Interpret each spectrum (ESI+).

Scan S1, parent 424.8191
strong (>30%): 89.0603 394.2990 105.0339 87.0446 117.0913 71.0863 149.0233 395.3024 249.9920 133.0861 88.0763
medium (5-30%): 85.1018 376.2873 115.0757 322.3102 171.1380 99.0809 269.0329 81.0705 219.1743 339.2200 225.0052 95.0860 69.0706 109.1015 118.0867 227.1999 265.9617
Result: Small ions: 133.0861 C6H13O3+, 118.0867 C5H12NO2+, 117.0913 C6H13O2+, 115.0757 C6H11O2+, 109.1015 C8H13+, 99.0809 C6H11O+, 95.0860 C7H11+, 89.0603 C4H9O2+, 88.0763 C4H10NO+, 87.0446 C4H7O2+, 85.1018 C6H13+, 81.0705 C6H9+, 71.0863 C5H11+, 69.0706 C5H9+. Formula: undetermined. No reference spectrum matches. Eluted at 21.5 min.

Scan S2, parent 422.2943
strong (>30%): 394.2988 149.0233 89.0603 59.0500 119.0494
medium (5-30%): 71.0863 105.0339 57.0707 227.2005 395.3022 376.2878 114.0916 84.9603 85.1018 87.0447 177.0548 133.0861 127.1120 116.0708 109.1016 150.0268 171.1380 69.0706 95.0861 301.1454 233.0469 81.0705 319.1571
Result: Small ions: 133.0861 C6H13O3+, 127.1120 C8H15O+, 116.0708 C5H10NO2+, 114.0916 C6H12NO+, 109.1016 C8H13+, 95.0861 C7H11+, 89.0603 C4H9O2+, 87.0447 C4H7O2+, 85.1018 C6H13+, 81.0705 C6H9+, 71.0863 C5H11+, 69.0706 C5H9+, 59.0500 C3H7O+, 57.0707 C4H9+. Formula: undetermined. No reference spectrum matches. Eluted at 21.6 min.

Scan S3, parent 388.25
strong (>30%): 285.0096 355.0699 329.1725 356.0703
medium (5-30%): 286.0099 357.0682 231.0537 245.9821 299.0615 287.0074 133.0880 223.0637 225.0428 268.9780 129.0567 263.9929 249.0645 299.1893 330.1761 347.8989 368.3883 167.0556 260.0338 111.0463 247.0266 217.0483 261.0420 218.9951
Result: Reads as siloxane background ion. Eluted at 21.5 min.

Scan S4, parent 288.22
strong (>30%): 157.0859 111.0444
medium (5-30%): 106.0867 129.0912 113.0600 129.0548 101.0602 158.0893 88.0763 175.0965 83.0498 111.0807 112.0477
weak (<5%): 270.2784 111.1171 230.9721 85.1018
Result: Small ions: 88.0763 C4H10NO+, 83.0498 C5H7O+. Formula: undetermined. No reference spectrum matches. Eluted at 21.5 min.

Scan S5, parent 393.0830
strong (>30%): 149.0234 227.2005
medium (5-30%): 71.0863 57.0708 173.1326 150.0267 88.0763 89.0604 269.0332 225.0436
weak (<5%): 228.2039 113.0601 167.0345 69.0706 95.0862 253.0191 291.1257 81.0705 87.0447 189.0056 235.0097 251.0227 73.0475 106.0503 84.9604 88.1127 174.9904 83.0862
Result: Small ions: 173.1326 C13H17+, 89.0604 C4H9O2+, 88.0763 C4H10NO+, 71.0863 C5H11+. Formula: undetermined. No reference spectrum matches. Eluted at 21.6 min.

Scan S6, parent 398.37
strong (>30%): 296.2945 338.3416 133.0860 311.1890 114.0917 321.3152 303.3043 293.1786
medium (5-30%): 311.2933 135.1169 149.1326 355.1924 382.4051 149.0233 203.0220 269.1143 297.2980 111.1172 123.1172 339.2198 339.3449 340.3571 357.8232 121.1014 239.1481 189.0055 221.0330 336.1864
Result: Small ions: 149.1326 C11H17+, 135.1169 C10H15+, 123.1172 C9H15+, 121.1014 C9H13+, 114.0917 C6H12NO+, 111.1172 C8H15+. Formula: undetermined. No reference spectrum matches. Eluted at 21.6 min.

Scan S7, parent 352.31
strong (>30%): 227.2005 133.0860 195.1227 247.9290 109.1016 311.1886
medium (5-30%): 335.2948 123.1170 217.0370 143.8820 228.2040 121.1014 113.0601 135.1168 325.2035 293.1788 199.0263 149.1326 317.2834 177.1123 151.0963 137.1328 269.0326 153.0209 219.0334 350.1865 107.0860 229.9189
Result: Small ions: 149.1326 C11H17+, 137.1328 C10H17+, 135.1168 C10H15+, 123.1170 C9H15+, 121.1014 C9H13+, 113.0601 C6H9O2+, 109.1016 C8H13+, 107.0860 C8H11+. Formula: undetermined. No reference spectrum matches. Eluted at 21.6 min.

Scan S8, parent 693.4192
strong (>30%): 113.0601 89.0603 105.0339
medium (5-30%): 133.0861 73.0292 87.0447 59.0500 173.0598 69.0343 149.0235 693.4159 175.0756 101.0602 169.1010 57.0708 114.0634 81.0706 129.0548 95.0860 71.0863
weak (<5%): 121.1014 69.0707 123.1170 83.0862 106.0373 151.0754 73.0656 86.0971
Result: Small ions: 133.0861 C6H13O3+, 129.0548 C6H9O3+, 113.0601 C6H9O2+, 101.0602 C5H9O2+, 95.0860 C7H11+, 89.0603 C4H9O2+, 87.0447 C4H7O2+, 81.0706 C6H9+, 73.0292 C3H5O2+, 71.0863 C5H11+, 69.0343 C4H5O+, 59.0500 C3H7O+. Formula: undetermined. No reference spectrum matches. Eluted at 21.5 min.

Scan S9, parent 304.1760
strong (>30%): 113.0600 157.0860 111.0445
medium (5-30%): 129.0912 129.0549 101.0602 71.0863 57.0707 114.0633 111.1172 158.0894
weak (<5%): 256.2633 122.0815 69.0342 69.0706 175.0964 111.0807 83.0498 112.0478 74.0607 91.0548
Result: Small ions: 129.0912 C7H13O2+, 129.0549 C6H9O3+, 113.0600 C6H9O2+, 111.1172 C8H15+, 111.0445 C6H7O2+, 101.0602 C5H9O2+, 71.0863 C5H11+. Formula: undetermined. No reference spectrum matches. Eluted at 21.5 min.

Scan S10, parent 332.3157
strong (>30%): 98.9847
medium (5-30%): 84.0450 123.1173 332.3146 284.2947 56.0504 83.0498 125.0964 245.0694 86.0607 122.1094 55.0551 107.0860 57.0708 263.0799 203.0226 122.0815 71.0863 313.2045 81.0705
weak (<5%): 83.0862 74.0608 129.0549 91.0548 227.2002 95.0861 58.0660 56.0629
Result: Small ions: 125.0964 C8H13O+, 123.1173 C9H15+, 122.0815 C4H12NO3+, 107.0860 C8H11+, 86.0607 C4H8NO+, 84.0450 C4H6NO+, 83.0498 C5H7O+, 81.0705 C6H9+, 71.0863 C5H11+. Formula: undetermined. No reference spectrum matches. Eluted at 21.6 min.

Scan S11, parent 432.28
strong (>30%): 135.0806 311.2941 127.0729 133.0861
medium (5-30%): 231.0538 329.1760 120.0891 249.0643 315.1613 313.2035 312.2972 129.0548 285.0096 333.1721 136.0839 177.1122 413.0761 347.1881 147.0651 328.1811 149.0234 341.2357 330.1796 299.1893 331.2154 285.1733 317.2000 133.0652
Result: Small ions: 133.0861 C6H13O3+, 129.0548 C6H9O3+. Formula: undetermined. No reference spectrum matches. Eluted at 21.5 min.

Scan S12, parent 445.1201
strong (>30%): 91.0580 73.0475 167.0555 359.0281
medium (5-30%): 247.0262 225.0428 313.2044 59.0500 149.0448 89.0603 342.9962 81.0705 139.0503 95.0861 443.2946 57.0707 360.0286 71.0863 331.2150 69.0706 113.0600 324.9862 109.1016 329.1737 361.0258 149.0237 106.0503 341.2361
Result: Small ions: 139.0503 C6H7N2O2+, 113.0600 C6H9O2+, 109.1016 C8H13+, 106.0503 C3H8NO3+, 95.0861 C7H11+, 89.0603 C4H9O2+, 81.0705 C6H9+, 71.0863 C5H11+, 69.0706 C5H9+, 59.0500 C3H7O+, 57.0707 C4H9+. Formula: undetermined. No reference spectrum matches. Eluted at 21.6 min.

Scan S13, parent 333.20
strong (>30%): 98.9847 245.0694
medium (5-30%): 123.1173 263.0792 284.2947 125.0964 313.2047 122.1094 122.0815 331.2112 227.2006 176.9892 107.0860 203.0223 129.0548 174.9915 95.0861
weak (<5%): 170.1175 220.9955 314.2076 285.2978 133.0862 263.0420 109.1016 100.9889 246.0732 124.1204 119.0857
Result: Small ions: 129.0548 C6H9O3+, 125.0964 C8H13O+, 123.1173 C9H15+, 122.0815 C4H12NO3+, 107.0860 C8H11+, 95.0861 C7H11+. Formula: undetermined. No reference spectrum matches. Eluted at 21.5 min.

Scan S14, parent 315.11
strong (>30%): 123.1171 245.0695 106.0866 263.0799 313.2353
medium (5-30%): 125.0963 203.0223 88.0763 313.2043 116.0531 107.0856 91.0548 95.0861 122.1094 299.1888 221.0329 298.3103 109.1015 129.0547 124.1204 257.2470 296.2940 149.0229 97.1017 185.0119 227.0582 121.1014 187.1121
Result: Small ions: 125.0963 C8H13O+, 123.1171 C9H15+, 121.1014 C9H13+, 109.1015 C8H13+, 107.0856 C8H11+, 106.0866 C4H12NO2+, 97.1017 C7H13+, 95.0861 C7H11+, 91.0548 C7H7+, 88.0763 C4H10NO+. Formula: undetermined. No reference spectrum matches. Eluted at 21.6 min.

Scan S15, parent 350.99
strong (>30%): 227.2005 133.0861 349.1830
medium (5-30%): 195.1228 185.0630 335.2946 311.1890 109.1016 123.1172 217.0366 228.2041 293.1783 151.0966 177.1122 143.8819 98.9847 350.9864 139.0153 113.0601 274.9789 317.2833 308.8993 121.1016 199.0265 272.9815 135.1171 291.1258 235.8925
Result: Small ions: 135.1171 C10H15+, 133.0861 C6H13O3+, 123.1172 C9H15+, 121.1016 C9H13+, 113.0601 C6H9O2+, 109.1016 C8H13+. Formula: undetermined. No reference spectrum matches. Eluted at 21.6 min.

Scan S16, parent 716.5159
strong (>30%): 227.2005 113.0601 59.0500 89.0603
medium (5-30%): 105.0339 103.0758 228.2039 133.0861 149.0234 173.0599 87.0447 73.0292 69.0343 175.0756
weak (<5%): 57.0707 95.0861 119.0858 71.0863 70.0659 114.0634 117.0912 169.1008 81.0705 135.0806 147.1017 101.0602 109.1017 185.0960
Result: Small ions: 133.0861 C6H13O3+, 113.0601 C6H9O2+, 103.0758 C5H11O2+, 89.0603 C4H9O2+, 87.0447 C4H7O2+, 73.0292 C3H5O2+, 69.0343 C4H5O+, 59.0500 C3H7O+. Formula: undetermined. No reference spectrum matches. Eluted at 21.5 min.

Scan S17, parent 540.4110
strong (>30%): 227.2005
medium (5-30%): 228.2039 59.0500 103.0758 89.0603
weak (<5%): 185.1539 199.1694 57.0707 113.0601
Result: Small ions: 103.0758 C5H11O2+, 89.0603 C4H9O2+, 59.0500 C3H7O+. Formula: undetermined. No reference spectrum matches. Eluted at 21.6 min.

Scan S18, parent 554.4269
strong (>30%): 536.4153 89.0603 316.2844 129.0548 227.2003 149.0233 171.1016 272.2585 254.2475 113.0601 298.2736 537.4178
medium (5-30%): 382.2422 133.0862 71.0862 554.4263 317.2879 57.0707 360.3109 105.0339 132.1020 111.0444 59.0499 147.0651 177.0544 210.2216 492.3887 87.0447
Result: Small ions: 133.0862 C6H13O3+, 129.0548 C6H9O3+, 113.0601 C6H9O2+, 111.0444 C6H7O2+, 89.0603 C4H9O2+, 87.0447 C4H7O2+, 71.0862 C5H11+, 59.0499 C3H7O+. Formula: undetermined. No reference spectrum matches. Eluted at 21.5 min.

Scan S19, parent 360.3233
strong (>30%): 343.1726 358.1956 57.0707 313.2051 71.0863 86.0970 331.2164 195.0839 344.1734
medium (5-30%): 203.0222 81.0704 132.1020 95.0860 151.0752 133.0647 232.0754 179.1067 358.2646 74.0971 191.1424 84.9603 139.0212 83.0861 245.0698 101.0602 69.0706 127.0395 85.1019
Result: Small ions: 127.0395 C6H7O3+, 101.0602 C5H9O2+, 95.0860 C7H11+, 86.0970 C5H12N+, 85.1019 C6H13+, 83.0861 C6H11+, 81.0704 C6H9+, 74.0971 C4H12N+, 71.0863 C5H11+, 69.0706 C5H9+, 57.0707 C4H9+. Formula: undetermined. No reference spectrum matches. Eluted at 21.6 min.

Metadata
Species: Theonella swinhoei
Instrument: Q Exactive
Preparation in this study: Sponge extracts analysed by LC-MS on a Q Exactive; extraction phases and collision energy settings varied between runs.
Data set: Theonella swinhoei (white chemotype)
Repository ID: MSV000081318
